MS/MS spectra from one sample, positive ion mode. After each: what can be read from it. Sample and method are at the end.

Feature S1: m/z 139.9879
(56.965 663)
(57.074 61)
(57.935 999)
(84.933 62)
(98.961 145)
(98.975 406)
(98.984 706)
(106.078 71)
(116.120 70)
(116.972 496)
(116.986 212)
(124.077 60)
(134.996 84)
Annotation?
Likely inorganic or metal-containing ion. The spectrum may be mixed. Retention time: 876 s. CE 35.

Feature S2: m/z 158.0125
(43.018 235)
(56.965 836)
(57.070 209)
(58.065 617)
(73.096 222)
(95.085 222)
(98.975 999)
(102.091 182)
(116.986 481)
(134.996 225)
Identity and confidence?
Likely inorganic or metal-containing ion. Retention time: 882 s. CE 35.

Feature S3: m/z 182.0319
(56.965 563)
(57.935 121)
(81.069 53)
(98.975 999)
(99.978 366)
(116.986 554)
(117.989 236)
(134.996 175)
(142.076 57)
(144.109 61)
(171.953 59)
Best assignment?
Likely inorganic or metal-containing ion. Retention time: 873 s. CE 35.

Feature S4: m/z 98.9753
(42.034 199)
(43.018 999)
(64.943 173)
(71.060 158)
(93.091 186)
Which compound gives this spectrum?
Formula: undetermined. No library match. Retention time: 870 s. CE 35.

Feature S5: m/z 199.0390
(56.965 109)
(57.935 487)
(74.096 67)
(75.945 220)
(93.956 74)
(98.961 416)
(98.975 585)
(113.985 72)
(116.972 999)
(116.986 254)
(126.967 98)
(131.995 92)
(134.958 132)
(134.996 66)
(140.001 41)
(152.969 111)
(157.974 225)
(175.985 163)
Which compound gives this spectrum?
Likely inorganic or metal-containing ion. The spectrum may be mixed. Retention time: 879 s. CE 35.

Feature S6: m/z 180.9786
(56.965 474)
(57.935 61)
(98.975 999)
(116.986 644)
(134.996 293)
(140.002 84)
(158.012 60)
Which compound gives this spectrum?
Probably not a sample metabolite as such: calcium adduct ion, CaC4H3N3O3+. The spectrum may be mixed. Retention time: 869 s. CE 35.

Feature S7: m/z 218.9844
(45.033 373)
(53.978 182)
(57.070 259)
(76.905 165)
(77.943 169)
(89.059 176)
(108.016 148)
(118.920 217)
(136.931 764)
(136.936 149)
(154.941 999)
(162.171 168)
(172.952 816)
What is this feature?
Likely inorganic or metal-containing ion. Retention time: 883 s. CE 35.

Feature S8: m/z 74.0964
(44.049 21) [C2H6N+ (loss of C2H6)]
(44.937 14)
(46.065 213) [C2H8N+ (loss of C2H4)]
(50.725 17)
(52.389 13)
(53.119 13)
(56.049 24)
(57.033 14)
(74.096 999) [C4H12N+ precursor]
Annotation?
Composition C4H12N+; not identified further. Likely class: Organonitrogen compounds. Possibly formed in the source. Retention time: 877 s. CE 35.

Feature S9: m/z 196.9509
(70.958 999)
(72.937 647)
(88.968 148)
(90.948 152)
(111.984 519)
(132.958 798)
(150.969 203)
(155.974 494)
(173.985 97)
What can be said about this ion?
Likely inorganic or metal-containing ion. The spectrum may be mixed. Retention time: 879 s. CE 35.

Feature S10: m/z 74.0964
(40.343 13)
(42.852 13)
(44.049 16) [C2H6N+ (loss of C2H6)]
(45.492 12)
(46.065 190) [C2H8N+ (loss of C2H4)]
(50.725 29)
(51.989 14)
(56.049 31)
(67.519 13)
(74.096 999) [C4H12N+ precursor]
What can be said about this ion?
Composition C4H12N+; not identified further. Likely class: Organonitrogen compounds. Possibly formed in the source. Retention time: 882 s. CE 35.

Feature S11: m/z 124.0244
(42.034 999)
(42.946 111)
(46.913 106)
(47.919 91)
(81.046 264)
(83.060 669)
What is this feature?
Formula: undetermined. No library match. Retention time: 870 s. CE 35.

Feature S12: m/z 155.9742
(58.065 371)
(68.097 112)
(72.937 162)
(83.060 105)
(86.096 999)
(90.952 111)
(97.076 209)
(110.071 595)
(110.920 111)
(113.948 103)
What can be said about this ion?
Formula: undetermined. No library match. Retention time: 885 s. CE 35.

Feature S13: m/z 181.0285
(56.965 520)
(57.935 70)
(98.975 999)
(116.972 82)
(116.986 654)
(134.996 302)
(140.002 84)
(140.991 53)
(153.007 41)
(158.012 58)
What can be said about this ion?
Likely inorganic or metal-containing ion. Retention time: 883 s. CE 35.

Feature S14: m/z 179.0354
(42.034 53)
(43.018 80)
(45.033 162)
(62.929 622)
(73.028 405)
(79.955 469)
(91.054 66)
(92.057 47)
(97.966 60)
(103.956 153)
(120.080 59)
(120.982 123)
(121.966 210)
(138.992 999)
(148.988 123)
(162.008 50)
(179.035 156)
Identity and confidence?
Fragments with one fitting formula: 91.054 C7H7+, 73.028 C3H5O2+, 45.033 C2H5O+, 43.018 C2H3O+. Formula: undetermined. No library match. Retention time: 883 s. CE 35.

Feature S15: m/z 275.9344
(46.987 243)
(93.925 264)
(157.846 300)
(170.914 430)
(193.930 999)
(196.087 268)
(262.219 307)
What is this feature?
Likely inorganic or metal-containing ion. Retention time: 878 s. CE 35.

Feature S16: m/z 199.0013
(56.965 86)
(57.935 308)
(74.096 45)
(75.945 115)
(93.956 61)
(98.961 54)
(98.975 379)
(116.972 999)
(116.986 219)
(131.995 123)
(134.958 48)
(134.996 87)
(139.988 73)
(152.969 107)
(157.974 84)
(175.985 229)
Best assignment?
Likely inorganic or metal-containing ion. Retention time: 870 s. CE 35.

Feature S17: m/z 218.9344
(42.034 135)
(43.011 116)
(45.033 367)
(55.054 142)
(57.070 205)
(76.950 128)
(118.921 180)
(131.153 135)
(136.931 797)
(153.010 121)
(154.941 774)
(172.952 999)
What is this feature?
Likely inorganic or metal-containing ion. The spectrum may be mixed. Retention time: 885 s. CE 35.

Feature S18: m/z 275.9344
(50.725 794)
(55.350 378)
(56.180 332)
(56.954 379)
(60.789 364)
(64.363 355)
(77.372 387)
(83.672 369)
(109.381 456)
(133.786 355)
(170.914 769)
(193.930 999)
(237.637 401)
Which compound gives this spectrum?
Likely inorganic or metal-containing ion. A better scan would help confirm this. Retention time: 873 s. CE 35.

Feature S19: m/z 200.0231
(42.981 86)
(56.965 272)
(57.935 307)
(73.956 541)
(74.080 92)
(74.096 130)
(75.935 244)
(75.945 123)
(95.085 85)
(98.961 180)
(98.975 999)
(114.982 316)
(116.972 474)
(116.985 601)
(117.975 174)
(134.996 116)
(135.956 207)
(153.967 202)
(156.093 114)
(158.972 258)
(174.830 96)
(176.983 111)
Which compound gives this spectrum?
Likely inorganic or metal-containing ion. Retention time: 874 s. CE 35.

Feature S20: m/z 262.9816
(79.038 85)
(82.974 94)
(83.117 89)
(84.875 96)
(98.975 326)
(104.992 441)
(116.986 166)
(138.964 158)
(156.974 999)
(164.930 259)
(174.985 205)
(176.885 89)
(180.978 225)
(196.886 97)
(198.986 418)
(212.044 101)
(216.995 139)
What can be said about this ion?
Likely inorganic or metal-containing ion. Retention time: 882 s. CE 35.

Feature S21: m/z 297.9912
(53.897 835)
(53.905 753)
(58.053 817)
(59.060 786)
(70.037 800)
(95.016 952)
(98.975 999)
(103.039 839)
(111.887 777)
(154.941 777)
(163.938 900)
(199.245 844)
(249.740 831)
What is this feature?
Likely inorganic or metal-containing ion. A better scan would help confirm this. Retention time: 877 s. CE 35.

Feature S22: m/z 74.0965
(42.034 25)
(42.539 15)
(44.298 16)
(46.065 206) [C2H8N+ (loss of C2H4)]
(50.673 16)
(50.725 20)
(51.866 17)
(52.861 15)
(56.049 64)
(56.067 15)
(74.096 999) [C4H12N+ precursor]
Best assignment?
Composition C4H12N+; not identified further. Likely class: Organonitrogen compounds. Possibly formed in the source. Retention time: 872 s. CE 35.

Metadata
Source: Homo sapiens
Acquired on: Thermo Orbitrap Fusion Lumos Tribrid
Treatment: untreated control
Health: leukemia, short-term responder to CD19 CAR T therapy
Material: CAR-T cells
Method: HILIC positive mode
Sample: outcome: Short term responders
Dataset: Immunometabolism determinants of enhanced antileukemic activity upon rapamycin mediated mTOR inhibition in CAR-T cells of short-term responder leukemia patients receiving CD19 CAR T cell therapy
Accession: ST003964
